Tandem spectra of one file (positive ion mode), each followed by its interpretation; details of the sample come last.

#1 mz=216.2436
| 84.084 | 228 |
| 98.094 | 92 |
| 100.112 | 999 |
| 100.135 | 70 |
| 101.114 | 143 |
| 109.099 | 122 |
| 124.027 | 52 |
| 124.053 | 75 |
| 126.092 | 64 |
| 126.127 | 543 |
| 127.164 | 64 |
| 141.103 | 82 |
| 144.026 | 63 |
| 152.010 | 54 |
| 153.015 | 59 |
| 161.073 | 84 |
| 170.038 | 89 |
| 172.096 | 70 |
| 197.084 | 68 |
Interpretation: Best ion formula, uncertain: C12H30N3+. Some main peaks are unassigned, so the spectrum may be mixed. It comes off at 20 s.

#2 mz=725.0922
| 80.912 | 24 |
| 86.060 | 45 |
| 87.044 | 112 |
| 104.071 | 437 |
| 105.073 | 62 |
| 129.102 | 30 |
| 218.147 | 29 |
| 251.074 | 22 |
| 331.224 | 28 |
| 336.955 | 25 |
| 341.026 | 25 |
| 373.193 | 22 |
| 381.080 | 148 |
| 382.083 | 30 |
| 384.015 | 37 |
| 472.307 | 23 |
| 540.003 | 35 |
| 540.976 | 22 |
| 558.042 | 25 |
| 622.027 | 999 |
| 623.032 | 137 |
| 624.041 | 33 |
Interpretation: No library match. No confident formula. Low-mass fragments fit 104.071 C4H10NO2+, 87.044 C4H7O2+. It comes off at 30 s.

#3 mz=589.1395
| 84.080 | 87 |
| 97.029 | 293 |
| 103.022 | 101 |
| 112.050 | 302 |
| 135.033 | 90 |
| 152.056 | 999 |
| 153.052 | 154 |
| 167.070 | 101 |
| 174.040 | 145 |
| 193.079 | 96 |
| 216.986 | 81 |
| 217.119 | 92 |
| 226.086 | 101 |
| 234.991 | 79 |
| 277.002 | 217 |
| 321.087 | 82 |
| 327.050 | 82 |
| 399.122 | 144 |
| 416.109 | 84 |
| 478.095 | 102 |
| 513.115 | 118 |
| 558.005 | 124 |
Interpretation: Likely formula C19H25N8O12P ([M+H]+, ion C19H26N8O12P+). It comes off at 38 s.
Candidates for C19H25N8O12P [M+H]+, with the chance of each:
  Nc1ccn(C2OC(COP(=O)(O)OC3C(CO)OC(n4cnc5c(=O)[nH]c(N)nc54)C3O)C(O)C2O)c(=O)n1 (30%)
  Nc1ccn(C2OC(CO)C(OP(=O)(O)OCC3OC(n4cnc5c(=O)[nH]c(N)nc54)C(O)C3O)C2O)c(=O)n1 (12%)
  Nc1ccn(C2OC(COP(=O)(O)OC3C(O)C(CO)OC3n3cnc4c(=O)[nH]c(N)nc43)C(O)C2O)c(=O)n1 (9%)
  N=c1ccn(C2OC(CO)C(O)C2OP(=O)(O)OCC2OC(n3cnc4c(O)nc(=N)[nH]c43)C(O)C2O)c(O)n1 (5%)
  Nc1ccn(C2OC(COP(=O)(O)OCC3OC(n4cnc5c(=O)[nH]c(N)nc54)C(O)C3O)C(O)C2O)c(=O)n1 (5%)
  none of these (39%)

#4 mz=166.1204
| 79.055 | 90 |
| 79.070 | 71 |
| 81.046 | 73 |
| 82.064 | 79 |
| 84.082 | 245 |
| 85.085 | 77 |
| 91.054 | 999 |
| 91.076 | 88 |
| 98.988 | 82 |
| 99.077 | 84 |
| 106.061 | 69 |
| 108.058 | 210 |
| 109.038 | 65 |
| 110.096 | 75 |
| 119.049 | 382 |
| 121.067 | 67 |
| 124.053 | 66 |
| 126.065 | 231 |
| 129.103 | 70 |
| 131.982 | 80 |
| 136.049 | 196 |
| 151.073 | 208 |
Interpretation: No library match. No confident formula. Low-mass fragments fit 110.096 C7H12N+, 91.076 C4H11O2+, 84.082 C5H10N+. It comes off at 39 s.

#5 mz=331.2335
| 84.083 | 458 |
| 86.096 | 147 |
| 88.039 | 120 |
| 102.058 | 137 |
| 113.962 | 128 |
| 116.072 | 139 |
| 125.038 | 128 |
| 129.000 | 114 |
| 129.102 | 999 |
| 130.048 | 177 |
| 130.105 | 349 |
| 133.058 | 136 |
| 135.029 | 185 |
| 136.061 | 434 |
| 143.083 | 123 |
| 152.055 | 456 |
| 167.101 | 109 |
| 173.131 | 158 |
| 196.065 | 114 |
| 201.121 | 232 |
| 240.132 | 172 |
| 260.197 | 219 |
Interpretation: Likely formula C15H30N4O4 ([M+H]+, ion C15H31N4O4+). A better scan would help confirm this. It comes off at 39 s.

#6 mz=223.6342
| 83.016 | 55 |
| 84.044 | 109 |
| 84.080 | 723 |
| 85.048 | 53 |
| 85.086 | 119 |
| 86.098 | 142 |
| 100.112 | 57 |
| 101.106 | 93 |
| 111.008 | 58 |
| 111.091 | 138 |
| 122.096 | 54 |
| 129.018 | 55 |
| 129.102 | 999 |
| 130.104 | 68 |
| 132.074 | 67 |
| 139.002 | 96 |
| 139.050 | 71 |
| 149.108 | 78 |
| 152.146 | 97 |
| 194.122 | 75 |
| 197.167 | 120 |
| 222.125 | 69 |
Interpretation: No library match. No confident formula. It comes off at 40 s.

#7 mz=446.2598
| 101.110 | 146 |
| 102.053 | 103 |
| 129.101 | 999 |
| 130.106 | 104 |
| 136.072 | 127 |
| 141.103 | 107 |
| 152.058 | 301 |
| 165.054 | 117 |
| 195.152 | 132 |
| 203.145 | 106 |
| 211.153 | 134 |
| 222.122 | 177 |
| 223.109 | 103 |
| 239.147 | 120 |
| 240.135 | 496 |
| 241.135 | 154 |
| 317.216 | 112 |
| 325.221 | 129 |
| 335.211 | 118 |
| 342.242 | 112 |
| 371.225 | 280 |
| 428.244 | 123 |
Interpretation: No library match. No confident formula. Precursor loses C5H7NO3 to 317.216. It comes off at 41 s.

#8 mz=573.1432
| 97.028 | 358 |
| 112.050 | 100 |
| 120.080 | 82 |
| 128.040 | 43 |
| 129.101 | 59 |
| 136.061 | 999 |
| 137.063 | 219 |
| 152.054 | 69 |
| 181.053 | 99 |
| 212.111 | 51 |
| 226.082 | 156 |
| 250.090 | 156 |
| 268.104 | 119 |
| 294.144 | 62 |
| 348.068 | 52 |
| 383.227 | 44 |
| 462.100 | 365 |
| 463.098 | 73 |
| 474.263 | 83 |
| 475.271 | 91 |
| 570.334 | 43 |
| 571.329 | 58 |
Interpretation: Tentatively Nc1ccn(C2OC(CO)C(O)C2OP(=O)(O)OCC2OC(n3cnc4c(N)ncnc43)C(O)C2O)c(=O)n1 or a related isomer (C19H25N8O11P, [M+H]+). Likely class: Pyrimidine nucleotides. It comes off at 43 s.
Candidates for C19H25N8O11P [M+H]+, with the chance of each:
  Nc1ccn(C2OC(COP(=O)(O)OC3C(CO)OC(n4cnc5c(N)ncnc54)C3O)C(O)C2O)c(=O)n1 (17%)
  Nc1ccn(C2OC(COP(=O)(O)OC3C(O)C(CO)OC3n3cnc4c(N)ncnc43)C(O)C2O)c(=O)n1 (15%)
  Nc1ccn(C2OC(CO)C(O)C2OP(=O)(O)OCC2OC(n3cnc4c(N)ncnc43)C(O)C2O)c(=O)n1 (13%)
  CpA, Nc1ccn(C2OC(CO)C(OP(=O)(O)OCC3OC(n4cnc5c(N)ncnc54)C(O)C3O)C2O)c(=O)n1 (5%)
  none of these (50%)

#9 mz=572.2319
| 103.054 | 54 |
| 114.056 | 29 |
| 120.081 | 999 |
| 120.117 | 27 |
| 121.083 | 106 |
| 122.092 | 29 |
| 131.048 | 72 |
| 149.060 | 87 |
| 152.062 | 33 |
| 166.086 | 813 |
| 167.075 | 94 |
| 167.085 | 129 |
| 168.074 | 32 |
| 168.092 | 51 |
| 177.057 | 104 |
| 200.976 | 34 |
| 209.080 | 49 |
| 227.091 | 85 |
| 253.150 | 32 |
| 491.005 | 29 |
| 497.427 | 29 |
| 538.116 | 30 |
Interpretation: Likely formula C26H37NO13 ([M+H]+, ion C26H38NO13+). It comes off at 48 s.

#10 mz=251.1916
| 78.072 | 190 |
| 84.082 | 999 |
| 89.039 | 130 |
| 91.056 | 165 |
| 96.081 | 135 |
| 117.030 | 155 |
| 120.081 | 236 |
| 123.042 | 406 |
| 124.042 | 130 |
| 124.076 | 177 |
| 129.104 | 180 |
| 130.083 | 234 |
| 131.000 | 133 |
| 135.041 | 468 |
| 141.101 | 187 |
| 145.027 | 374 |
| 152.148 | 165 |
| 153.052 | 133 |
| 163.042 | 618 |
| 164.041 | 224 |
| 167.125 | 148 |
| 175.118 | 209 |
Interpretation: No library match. No confident formula. It comes off at 55 s.

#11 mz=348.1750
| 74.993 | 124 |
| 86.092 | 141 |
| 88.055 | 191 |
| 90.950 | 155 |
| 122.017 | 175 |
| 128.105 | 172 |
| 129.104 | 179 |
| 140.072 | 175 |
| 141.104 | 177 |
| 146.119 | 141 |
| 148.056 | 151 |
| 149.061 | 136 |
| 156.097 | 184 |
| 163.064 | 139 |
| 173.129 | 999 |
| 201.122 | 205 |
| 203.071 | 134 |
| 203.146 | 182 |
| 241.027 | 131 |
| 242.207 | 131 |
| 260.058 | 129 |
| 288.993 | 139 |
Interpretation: Best ion formula, uncertain: C14H26N3O7+. This spectrum alone may not be enough to confirm it. It comes off at 58 s.

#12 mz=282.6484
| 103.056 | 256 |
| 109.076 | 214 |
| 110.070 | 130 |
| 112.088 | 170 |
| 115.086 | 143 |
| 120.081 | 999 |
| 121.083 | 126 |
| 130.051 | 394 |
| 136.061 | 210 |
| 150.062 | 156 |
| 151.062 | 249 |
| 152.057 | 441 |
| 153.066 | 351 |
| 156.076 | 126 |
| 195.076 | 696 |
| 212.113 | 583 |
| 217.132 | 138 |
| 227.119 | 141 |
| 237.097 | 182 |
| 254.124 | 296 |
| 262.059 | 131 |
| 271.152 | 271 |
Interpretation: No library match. No confident formula. It comes off at 59 s.

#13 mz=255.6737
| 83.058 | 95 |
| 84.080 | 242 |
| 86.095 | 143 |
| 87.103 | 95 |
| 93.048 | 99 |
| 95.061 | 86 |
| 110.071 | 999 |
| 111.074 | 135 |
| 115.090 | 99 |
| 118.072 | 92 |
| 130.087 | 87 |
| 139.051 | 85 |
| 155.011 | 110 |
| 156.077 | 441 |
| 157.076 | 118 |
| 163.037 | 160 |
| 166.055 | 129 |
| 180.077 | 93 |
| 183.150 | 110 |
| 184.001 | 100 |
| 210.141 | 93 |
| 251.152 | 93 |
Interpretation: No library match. No confident formula. It comes off at 60 s.

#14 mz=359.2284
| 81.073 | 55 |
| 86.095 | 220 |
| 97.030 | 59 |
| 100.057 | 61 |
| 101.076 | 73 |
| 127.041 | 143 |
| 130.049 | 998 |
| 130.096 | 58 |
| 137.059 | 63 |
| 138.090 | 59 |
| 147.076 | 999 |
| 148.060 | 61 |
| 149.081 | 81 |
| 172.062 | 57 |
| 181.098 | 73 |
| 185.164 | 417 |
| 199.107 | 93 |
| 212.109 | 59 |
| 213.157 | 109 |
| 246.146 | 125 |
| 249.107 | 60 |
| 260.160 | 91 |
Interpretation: Best ion formula, uncertain: C16H31N4O5+. It comes off at 62 s.
Candidates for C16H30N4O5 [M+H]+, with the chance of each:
  Leu-Val-Gln, CC(C)CC(N)C(=O)NC(C(=O)NC(CCC(N)=O)C(=O)O)C(C)C (15%)
  Val-Leu-Gln, CC(C)CC(NC(=O)C(N)C(C)C)C(=O)NC(CCC(N)=O)C(=O)O (10%)
  Val-Ile-Gln, CCC(C)C(NC(=O)C(N)C(C)C)C(=O)NC(CCC(N)=O)C(=O)O (8%)
  Ile-Val-Gln, CCC(C)C(N)C(=O)NC(C(=O)NC(CCC(N)=O)C(=O)O)C(C)C (6%)
  none of these (61%)

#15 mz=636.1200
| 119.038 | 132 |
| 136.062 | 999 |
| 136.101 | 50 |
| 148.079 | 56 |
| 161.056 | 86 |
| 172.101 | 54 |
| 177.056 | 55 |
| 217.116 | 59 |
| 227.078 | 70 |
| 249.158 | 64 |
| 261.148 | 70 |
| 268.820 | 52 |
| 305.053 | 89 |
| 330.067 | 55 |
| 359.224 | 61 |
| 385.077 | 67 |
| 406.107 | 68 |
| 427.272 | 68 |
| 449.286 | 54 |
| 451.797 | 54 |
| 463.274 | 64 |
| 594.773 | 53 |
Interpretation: Best ion formula, uncertain: C20H28N7O13P2+. It comes off at 65 s.
Candidates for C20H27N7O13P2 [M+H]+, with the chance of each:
  Cc1cn(C2CC(O)C(COP(=O)(O)OC3CC(n4cnc5c(N)ncnc54)OC3COP(=O)(O)O)O2)c(=O)[nH]c1=O (39%)
  none of these (61%)

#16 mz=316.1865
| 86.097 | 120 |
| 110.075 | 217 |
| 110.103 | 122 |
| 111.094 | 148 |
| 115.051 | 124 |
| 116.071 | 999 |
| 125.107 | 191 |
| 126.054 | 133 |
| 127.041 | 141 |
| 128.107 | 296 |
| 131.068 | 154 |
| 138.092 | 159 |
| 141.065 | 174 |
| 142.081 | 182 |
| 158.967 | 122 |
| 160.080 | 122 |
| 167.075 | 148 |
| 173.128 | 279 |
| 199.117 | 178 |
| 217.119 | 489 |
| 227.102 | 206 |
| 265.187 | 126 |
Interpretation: Best ion formula, uncertain: C14H26N3O5+. It comes off at 68 s.
Candidates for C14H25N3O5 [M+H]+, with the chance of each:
  Thr-Val-Pro, CC(C)C(NC(=O)C(N)C(C)O)C(=O)N1CCCC1C(=O)O (15%)
  Leu-Ser-Pro, CC(C)CC(N)C(=O)NC(CO)C(=O)N1CCCC1C(=O)O (7%)
  Ser-Ile-Pro, CCC(C)C(NC(=O)C(N)CO)C(=O)N1CCCC1C(=O)O (7%)
  Ser-Leu-Pro, CC(C)CC(NC(=O)C(N)CO)C(=O)N1CCCC1C(=O)O (7%)
  Val-Thr-Pro, CC(C)C(N)C(=O)NC(C(=O)N1CCCC1C(=O)O)C(C)O (3%)
  none of these (61%)

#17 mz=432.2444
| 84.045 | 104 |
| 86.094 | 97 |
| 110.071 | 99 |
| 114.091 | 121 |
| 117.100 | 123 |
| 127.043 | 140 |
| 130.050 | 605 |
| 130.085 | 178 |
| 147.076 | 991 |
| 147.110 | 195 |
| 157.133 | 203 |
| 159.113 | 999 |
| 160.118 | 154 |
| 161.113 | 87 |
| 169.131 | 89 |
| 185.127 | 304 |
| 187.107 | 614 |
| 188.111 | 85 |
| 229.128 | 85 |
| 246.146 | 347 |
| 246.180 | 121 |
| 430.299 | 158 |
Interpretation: Likely formula C18H33N5O7 ([M+H]+, ion C18H34N5O7+). Likely class: Carboxylic acids and derivatives. A better scan would help confirm this. It comes off at 69 s.
Candidates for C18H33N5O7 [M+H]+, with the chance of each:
  CC(C)C(NC(=O)C(N)CO)C(=O)NC(C(=O)NC(CCC(N)=O)C(=O)O)C(C)C (in silico) (15%)
  none of these (85%)

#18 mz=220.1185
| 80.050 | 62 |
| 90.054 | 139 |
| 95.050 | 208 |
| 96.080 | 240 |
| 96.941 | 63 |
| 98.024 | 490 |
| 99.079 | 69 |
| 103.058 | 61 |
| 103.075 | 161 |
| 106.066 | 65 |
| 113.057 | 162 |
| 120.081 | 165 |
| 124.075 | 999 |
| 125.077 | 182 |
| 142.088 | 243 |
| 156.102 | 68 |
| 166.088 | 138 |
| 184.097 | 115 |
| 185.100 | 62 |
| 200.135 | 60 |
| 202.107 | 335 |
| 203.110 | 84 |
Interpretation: Likely pantothenic acid, CC(C)(CO)C(O)C(=O)NCCC(=O)O (C9H17NO5, [M+H]+). Likely class: Organooxygen compounds. It comes off at 70 s.
Candidates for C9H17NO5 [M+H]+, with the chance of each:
  pantothenic acid, CC(C)(CO)C(O)C(=O)NCCC(=O)O (89%)
  none of these (11%)

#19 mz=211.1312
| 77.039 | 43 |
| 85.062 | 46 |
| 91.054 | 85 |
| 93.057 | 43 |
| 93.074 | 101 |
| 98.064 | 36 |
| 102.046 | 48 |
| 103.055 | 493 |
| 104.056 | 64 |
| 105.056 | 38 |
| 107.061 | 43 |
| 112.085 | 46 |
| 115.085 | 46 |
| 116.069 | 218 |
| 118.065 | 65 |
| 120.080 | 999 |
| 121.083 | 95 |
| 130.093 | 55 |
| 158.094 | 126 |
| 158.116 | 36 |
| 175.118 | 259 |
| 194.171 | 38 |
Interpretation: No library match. No confident formula. Low-mass fragments fit 91.054 C7H7+. It comes off at 71 s.

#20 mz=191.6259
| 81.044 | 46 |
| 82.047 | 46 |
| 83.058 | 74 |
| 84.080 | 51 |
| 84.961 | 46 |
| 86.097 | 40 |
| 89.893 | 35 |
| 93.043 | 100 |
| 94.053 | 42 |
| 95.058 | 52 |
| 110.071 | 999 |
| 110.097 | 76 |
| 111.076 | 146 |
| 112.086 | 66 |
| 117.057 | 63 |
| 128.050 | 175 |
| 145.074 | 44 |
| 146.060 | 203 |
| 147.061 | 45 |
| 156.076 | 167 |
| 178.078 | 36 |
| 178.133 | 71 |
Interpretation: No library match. No confident formula. It comes off at 77 s.

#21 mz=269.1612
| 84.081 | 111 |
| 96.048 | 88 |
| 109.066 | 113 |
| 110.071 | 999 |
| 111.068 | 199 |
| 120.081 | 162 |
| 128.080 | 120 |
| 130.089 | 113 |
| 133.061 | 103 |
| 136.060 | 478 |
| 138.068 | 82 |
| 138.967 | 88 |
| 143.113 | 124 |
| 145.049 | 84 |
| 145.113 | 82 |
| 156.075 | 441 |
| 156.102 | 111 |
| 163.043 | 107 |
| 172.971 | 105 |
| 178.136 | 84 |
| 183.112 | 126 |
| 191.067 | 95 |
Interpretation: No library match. No confident formula. Low-mass fragments fit 84.081 C5H10N+. It comes off at 79 s.

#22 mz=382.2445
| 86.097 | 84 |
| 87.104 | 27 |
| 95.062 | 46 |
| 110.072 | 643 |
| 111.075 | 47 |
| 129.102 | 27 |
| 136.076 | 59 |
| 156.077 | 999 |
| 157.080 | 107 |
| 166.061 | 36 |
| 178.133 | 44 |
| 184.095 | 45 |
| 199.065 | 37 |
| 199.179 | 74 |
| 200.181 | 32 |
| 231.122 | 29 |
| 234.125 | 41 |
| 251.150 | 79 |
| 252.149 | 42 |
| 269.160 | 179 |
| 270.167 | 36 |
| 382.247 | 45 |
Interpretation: Tentatively CCC(C)C(NC(=O)C(N)CC(C)C)C(=O)NC(Cc1cnc[nH]1)C(=O)O or a related isomer (C18H31N5O4, [M+H]+). Likely class: Polypeptides. It comes off at 79 s.

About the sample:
Organism: Solanum tuberosum
MS platform: maXis Impact
Preparation in this study: Potato samples processed by six cooking methods, extracted, 5 ul injected on C18 reversed-phase UHPLC, Bruker maXis Impact, positive-mode LC-MS/MS.
This injection: strain: Atlantic; material: potato tuber; flesh color: White; treatment: Baked; method: C18 reversed-phase, positive polarity, maXis Impact
Study: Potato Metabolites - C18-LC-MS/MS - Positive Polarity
Tags: Potato metabolites
